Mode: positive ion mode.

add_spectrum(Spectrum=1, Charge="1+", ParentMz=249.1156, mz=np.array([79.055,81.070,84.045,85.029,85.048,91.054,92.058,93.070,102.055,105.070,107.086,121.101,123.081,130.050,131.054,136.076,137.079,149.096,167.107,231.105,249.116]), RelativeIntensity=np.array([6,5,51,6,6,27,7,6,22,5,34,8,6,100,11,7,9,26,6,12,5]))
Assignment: Mass differences fit H2O to 231.105. Fragments with one fitting formula: 121.101 C9H13+, 107.086 C8H11+, 93.070 C7H9+, 91.054 C7H7+, 85.029 C4H5O2+, 79.055 C6H7+. Often a marker: 91.054 (benzyl or tropylium); isomers are possible. Elutes at 1.8 min.

add_spectrum(Spectrum=2, Charge="1+", ParentMz=274.1463, mz=np.array([69.070,91.054,93.070,95.086,97.065,107.086,109.101,116.071,122.027,135.117,136.120,153.128]), RelativeIntensity=np.array([6,7,31,12,5,29,7,14,7,100,5,16]), label=["C5H9+","C7H7+","C7H9+","C7H11+","C6H9O+","C8H11+","C8H13+","C5H10NO2+","C3H8NO2S+","C10H15+","","C10H17O+"])
Assignment: Ion C13H24NO3S+, likely [M+H]+ of C13H23NO3S; structure open. Elutes at 1.8 min.
Chance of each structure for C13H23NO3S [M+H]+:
- CC1(O)CC2C(CC1SCC(N)C(=O)O)C2(C)C, p=0.06
- CC1CCC(C(C)(C)SCC(N)C(=O)O)C(=O)C1, p=0.05
- not listed, p=0.89

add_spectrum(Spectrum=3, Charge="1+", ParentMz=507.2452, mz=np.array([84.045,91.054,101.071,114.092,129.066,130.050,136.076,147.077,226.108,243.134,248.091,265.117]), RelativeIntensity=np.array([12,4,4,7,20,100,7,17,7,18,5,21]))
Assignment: Ranked ion formulas (unconfirmed): C24H35N4O8+ 0.10. Fragments with one fitting formula: 147.077 C5H11N2O3+, 130.050 C5H8NO3+, 129.066 C5H9N2O2+, 114.092 C6H12NO+, 84.045 C4H6NO+. Elutes at 1.8 min.

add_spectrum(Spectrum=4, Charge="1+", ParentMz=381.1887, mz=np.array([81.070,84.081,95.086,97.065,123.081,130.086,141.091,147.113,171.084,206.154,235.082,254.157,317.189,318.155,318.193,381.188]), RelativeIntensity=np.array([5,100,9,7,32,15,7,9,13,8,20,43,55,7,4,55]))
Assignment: Ranked ion formulas (unconfirmed): C16H33N2O4S2+ 0.15. Fragments with one fitting formula: 147.113 C6H15N2O2+, 95.086 C7H11+, 84.081 C5H10N+. Often a marker: 84.081 (lysine or pipecolate immonium); isomers are possible. Elutes at 1.8 min.

add_spectrum(Spectrum=5, Charge="1+", ParentMz=185.1315, mz=np.array([71.050,72.045,72.081,79.054,81.070,84.960,85.029,86.097,91.054,93.070,95.086,98.060,100.076,105.070,107.086,109.065,112.112,114.091,121.065,121.101,123.081,123.117,125.060,125.096,125.108,126.091,131.086,138.091,139.076,139.112,140.107,143.118,149.096,157.134,167.107,185.129]), RelativeIntensity=np.array([7,6,6,10,22,5,7,52,6,15,6,7,8,6,33,39,12,14,11,27,7,6,9,9,25,100,7,5,5,10,30,12,26,8,17,43]), label=["C4H7O+","C3H6NO+","C4H10N+","C6H7+","C6H9+","","C4H5O2+","C5H12N+ loss of C4H5NO2","C7H7+ loss of C2H10N2O2","C7H9+ loss of C2H8N2O2","C7H11+ loss of C2H6N2O2","C5H8NO+ loss of C4H9NO","C5H10NO+ loss of C4H7NO","C8H9+ loss of CH8N2O2","C8H11+ loss of CH6N2O2","C7H9O+ loss of C2H8N2O","C7H14N+ loss of C2H3NO2","C6H12NO+ loss of C3H5NO","C8H9O+ loss of CH8N2O","","C8H11O+ loss of CH6N2O","","C7H9O2+ loss of C2H8N2","C8H13O+ loss of CH4N2O","C7H13N2+ loss of C2H4O2","C7H12NO+ loss of C2H5NO","","C8H12NO+ loss of CH5NO","C8H11O2+ loss of CH6N2","","C8H14NO+ loss of CH3NO","C7H15N2O+ loss of C2H2O","","C8H17N2O+ loss of CO","","C9H17N2O2+ (precursor)"])
Assignment: Ion C9H17N2O2+, likely [M+H]+ of C9H16N2O2; structure open. Elutes at 1.8 min.

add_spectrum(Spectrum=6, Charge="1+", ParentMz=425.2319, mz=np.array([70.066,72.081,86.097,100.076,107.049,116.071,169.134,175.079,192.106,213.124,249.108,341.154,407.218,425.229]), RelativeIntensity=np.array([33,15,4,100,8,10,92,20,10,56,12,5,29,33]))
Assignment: Fragments with one fitting formula: 116.071 C5H10NO2+, 72.081 C4H10N+, 70.066 C4H8N+. Often a marker: 70.066 (proline immonium); isomers are possible. Elutes at 1.8 min.

add_spectrum(Spectrum=7, Charge="1+", ParentMz=143.0702, mz=np.array([55.055,56.965,67.055,69.070,70.013,73.065,79.018,79.055,81.034,81.070,82.073,83.086,84.960,88.023,96.089,97.028,97.065,97.101,102.970,116.050,125.023,125.060,126.092,143.071]), RelativeIntensity=np.array([10,10,5,100,8,16,65,21,7,6,6,5,29,46,8,5,23,7,9,5,8,5,5,20]), label=["C4H7+ loss of C3H4O3","","C5H7+ loss of C2H4O3","C5H9+ loss of C2H2O3","","C4H9O+ loss of C3H2O2","C5H3O+ loss of C2H8O2","C6H7+ loss of CH2O2 + H2O","C5H5O+ loss of C2H6O2","C6H9+ loss of CH2O3","","","","","","C5H5O2+ loss of C2H6O","C6H9O+ loss of CH2O2","","","","","C7H9O2+ loss of H2O","","C7H11O3+ (precursor)"])
Assignment: Ion C7H11O3+, likely [M+H]+ of C7H10O3; structure open. Elutes at 1.8 min.

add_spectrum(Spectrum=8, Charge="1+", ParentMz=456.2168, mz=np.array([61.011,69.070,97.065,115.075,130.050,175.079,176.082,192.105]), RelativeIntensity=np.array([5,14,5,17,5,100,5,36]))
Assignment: Ranked ion formulas (unconfirmed): C21H34N3O6S+ 0.41. Fragments with one fitting formula: 69.070 C5H9+. Elutes at 1.8 min.

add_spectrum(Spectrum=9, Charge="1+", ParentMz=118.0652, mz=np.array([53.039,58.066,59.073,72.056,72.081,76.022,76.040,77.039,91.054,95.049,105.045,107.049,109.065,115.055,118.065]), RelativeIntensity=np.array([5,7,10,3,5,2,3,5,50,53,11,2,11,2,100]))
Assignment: Ion formula C8H8N+; adduct and structure open. Elutes at 1.8 min.

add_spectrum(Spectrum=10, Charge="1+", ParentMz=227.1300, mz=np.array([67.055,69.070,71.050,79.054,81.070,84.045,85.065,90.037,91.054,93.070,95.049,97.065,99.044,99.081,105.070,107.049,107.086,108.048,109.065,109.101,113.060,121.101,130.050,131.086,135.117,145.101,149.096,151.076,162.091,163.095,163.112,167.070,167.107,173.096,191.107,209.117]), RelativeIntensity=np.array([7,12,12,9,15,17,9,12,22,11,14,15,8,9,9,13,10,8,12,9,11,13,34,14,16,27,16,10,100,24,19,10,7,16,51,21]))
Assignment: Fragments with one fitting formula: 149.096 C10H13O+, 135.117 C10H15+, 121.101 C9H13+, 109.101 C8H13+, 107.086 C8H11+, 105.070 C8H9+, 93.070 C7H9+, 91.054 C7H7+, 81.070 C6H9+, 79.054 C6H7+, 71.050 C4H7O+, 69.070 C5H9+, 67.055 C5H7+. Often a marker: 91.054 (benzyl or tropylium); isomers are possible. Elutes at 1.8 min.

add_spectrum(Spectrum=11, Charge="1+", ParentMz=387.2000, mz=np.array([81.070,95.086,99.081,105.070,107.086,119.086,133.065,133.101,135.117,141.018,147.117,175.148,176.152,193.086,193.122,193.159]), RelativeIntensity=np.array([5,10,6,6,4,52,6,67,16,5,5,100,6,7,6,14]), label=["C6H9+","C7H11+","C6H11O+","C8H9+","C8H11+","C9H11+","C9H9O+","C10H13+","C10H15+","C6H5O4+","C11H15+","C13H19+","","C11H13O3+","C12H17O2+","C13H21O+"])
Assignment: Ion C19H31O8+, likely [M+H]+ of C19H30O8; structure open. Elutes at 1.8 min.

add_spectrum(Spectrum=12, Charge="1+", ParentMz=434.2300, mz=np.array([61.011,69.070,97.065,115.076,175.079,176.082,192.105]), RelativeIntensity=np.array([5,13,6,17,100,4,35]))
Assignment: Fragments with one fitting formula: 115.076 C6H11O2+, 69.070 C5H9+. Elutes at 1.8 min.

add_spectrum(Spectrum=13, Charge="1+", ParentMz=304.1293, mz=np.array([84.045,85.029,129.066,130.051,130.065,147.077,158.060,172.043,175.087,241.097]), RelativeIntensity=np.array([6,7,13,20,100,18,12,7,5,4]), label=["C4H6NO+","C4H5O2+","C5H9N2O2+","C5H8NO3+ (*C(CCC(N)=O)C(=O)O)","C9H8N+ indolylmethyl (quinolinium)","C5H11N2O3+ (*NC(CCC(N)=O)C(=O)O)","C10H8NO+ (*C(=O)Cc1c[nH]c2ccccc12)","","C10H11N2O+ (*NC(=O)Cc1c[nH]c2ccccc12)","C14H13N2O2+ loss of CH5NO2"])
Assignment: [M+H]+ of C15H17N3O4, probably indol-3-ylacetylglutamine, NC(=O)CCC(NC(=O)Cc1c[nH]c2ccccc12)C(=O)O. Class: Carboxylic acids and derivatives. Elutes at 1.9 min.
Chance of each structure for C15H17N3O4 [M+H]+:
- indol-3-ylacetylglutamine, NC(=O)CCC(NC(=O)Cc1c[nH]c2ccccc12)C(=O)O, p=0.72
- not listed, p=0.28

add_spectrum(Spectrum=14, Charge="1+", ParentMz=185.1157, mz=np.array([57.034,67.055,69.070,71.050,79.055,81.070,83.086,84.960,85.029,86.097,91.054,93.070,95.086,97.065,98.060,99.027,100.076,105.070,107.086,109.065,121.065,121.101,123.081,123.117,125.060,125.096,125.108,126.091,131.086,138.092,139.076,139.112,143.118,149.096,167.070,167.107]), RelativeIntensity=np.array([11,7,6,17,17,24,6,5,11,8,5,24,8,10,7,5,7,9,62,28,9,48,9,10,15,15,26,100,12,6,8,16,13,50,6,30]), label=["C3H5O+","C5H7+","C5H9+","C4H7O+","C6H7+","C6H9+","C6H11+","","C4H5O2+","","C7H7+ loss of C3H10O3","C7H9+ loss of C3H8O3","C7H11+ loss of C3H6O3","C6H9O+ loss of C4H8O2","","","","C8H9+ loss of C2H8O3","C8H11+ loss of C2H6O3","C7H9O+ loss of C3H8O2","C8H9O+ loss of C2H8O2","C9H13+ loss of CH2O2 + H2O","C8H11O+ loss of C2H6O2","C9H15+ loss of CH2O3","C7H9O2+ loss of C3H8O","C8H13O+ loss of C2H4O2","","","C10H11+ loss of 3 H2O","","C8H11O2+ loss of C2H6O","C9H15O+ loss of CH2O2","","C10H13O+ loss of 2 H2O","","C10H15O2+ loss of H2O"])
Assignment: Ion formula C10H17O3+; adduct and structure open. Elutes at 1.9 min.

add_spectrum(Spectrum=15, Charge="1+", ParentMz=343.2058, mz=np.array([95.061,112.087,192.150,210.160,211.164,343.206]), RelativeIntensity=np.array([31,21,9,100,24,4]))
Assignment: Best ion formula, uncertain: C16H28N3O5+. What was isolated is the M+1 isotope of that ion. Elutes at 1.9 min.

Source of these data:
Organism or sample type: Homo sapiens
Instrument: Q Exactive
Preparation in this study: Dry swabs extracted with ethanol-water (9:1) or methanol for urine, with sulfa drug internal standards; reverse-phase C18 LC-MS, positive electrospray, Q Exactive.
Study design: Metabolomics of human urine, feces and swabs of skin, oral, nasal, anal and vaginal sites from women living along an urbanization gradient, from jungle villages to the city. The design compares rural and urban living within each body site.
This injection: method: C18 positive ESI, Q Exactive; material: urine; extract: methanol; clinical group: healthy
Data set: Amerindians UrbanizationGradient
Keywords: feces, urine, skin, urban
